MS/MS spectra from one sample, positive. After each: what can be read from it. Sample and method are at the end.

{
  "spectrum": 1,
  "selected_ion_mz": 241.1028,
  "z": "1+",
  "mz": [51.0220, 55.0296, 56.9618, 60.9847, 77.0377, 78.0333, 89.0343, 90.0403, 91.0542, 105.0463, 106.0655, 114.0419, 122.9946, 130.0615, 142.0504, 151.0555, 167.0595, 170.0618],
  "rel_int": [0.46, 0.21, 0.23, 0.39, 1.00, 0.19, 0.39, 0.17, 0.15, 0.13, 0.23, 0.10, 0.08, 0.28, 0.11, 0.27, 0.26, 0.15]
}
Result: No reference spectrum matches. No formula scored well. Small ions: 106.0655 C7H8N+, 91.0542 C7H7+, 55.0296 C2H3N2+. Possible markers: 91.0542 (benzyl or tropylium). Elutes at 85 s.

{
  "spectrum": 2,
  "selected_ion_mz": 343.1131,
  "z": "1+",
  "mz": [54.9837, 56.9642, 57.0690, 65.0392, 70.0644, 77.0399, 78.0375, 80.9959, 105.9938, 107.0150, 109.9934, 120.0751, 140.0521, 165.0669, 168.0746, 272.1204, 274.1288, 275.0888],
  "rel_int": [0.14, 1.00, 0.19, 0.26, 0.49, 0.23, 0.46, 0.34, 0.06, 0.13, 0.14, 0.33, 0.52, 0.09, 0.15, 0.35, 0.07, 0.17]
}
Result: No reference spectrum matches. No formula scored well. Small ions: 70.0644 C4H8N+, 65.0392 C5H5+, 57.0690 C4H9+. Possible markers: 70.0644 (proline immonium). Elutes at 99 s.

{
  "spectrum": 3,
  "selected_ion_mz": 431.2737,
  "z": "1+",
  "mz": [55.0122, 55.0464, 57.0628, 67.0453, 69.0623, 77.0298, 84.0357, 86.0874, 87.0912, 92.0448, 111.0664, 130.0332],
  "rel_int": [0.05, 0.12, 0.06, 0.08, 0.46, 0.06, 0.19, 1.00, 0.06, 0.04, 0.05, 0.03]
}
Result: Ion formula C21H39N2O7+; adduct and structure open. This scan alone may not settle the call. Some main peaks are unassigned, so the spectrum may be mixed. Elutes at 109 s.

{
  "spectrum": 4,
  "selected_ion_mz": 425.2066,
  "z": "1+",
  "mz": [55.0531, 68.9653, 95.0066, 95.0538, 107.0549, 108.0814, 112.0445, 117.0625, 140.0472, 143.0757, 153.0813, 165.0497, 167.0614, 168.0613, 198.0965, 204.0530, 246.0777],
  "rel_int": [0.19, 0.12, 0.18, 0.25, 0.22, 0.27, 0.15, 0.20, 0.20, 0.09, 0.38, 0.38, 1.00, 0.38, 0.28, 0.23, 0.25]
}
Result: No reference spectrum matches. No formula scored well. Small ions: 108.0814 C7H10N+, 55.0531 C4H7+. Elutes at 115 s.

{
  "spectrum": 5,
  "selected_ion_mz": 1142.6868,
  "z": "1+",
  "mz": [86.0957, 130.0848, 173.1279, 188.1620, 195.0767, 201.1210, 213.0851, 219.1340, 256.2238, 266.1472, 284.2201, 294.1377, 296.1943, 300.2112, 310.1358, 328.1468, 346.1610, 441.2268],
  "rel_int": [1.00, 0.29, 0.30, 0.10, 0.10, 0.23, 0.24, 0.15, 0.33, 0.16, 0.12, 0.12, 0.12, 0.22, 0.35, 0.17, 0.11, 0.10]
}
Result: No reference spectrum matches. No formula scored well. Small ions: 86.0957 C5H12N+. Possible markers: 86.0957 (leucine or isoleucine immonium). Elutes at 138 s.

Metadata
Organism: Antarctic bacteria
Mass spectrometer: Agilent QTOF
Preparation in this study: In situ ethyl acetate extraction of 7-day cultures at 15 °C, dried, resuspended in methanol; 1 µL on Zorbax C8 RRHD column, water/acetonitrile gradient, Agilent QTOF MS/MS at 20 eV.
Treatment: lipopolysaccharide (LPS)
Medium: IMA
Dataset: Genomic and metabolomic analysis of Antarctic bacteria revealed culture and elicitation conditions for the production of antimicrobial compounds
